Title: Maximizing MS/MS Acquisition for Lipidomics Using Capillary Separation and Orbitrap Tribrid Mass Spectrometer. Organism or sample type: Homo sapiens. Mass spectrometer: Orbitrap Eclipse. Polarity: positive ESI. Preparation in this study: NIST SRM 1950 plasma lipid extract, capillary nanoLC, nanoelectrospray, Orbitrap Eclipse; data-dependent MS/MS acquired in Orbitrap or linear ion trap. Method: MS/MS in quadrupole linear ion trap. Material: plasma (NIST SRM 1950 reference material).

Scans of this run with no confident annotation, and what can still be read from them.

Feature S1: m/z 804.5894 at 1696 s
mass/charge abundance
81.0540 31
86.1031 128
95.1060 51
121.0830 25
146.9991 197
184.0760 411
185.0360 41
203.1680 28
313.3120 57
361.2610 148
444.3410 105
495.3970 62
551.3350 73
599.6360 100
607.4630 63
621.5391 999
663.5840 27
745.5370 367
Best ion formula, uncertain: C47H83NO7P+.
Peak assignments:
184.0760 C12H10NO+
185.0360 C8H10O3P+
361.2610 C22H35NO3+•
621.5391 C46H69+
745.5370 C44H76NO6P+•

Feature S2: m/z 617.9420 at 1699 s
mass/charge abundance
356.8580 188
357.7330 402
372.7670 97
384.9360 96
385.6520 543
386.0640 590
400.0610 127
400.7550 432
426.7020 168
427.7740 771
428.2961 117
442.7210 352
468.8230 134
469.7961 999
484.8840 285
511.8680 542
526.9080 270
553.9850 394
Likely inorganic or metal-containing ion. (p = 0.65)

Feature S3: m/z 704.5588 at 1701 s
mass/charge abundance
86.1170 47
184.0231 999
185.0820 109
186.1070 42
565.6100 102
Best ion formula, uncertain: C39H79NO7P+.

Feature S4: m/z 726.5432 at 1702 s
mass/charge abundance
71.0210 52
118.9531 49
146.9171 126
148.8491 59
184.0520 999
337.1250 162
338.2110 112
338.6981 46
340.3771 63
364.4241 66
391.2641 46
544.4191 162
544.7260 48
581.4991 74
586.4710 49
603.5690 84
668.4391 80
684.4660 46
Best ion formula, uncertain: C41H77NO7P+. Likely class: Glycerophospholipids. (p = 0.85).
Peak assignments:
118.9531 C2O4P+
338.2110 C22H28NO2+
603.5690 C40H75O3+

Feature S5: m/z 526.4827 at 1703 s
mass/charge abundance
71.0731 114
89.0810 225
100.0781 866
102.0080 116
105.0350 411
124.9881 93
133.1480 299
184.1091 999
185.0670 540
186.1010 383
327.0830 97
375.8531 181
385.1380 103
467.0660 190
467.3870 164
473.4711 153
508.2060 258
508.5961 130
Best ion formula, uncertain: C32H64NO4+.

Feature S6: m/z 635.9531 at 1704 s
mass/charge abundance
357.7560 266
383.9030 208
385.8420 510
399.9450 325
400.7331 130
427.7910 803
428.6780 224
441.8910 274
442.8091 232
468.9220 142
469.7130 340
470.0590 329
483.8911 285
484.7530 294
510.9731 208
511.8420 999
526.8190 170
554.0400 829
Likely inorganic or metal-containing ion. (p = 0.65)

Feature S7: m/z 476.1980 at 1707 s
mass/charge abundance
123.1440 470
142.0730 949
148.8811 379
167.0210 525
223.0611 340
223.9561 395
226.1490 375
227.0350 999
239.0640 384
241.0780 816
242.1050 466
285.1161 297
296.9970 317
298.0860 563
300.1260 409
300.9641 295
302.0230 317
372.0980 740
No confident match or formula.

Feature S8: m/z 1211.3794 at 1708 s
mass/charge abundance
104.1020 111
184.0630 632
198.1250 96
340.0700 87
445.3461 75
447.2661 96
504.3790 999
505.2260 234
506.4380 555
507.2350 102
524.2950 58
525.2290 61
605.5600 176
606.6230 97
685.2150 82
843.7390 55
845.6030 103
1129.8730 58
Best ion formula, uncertain: C56H68NaO28+. Much of the strong signal is not assigned to this ion.
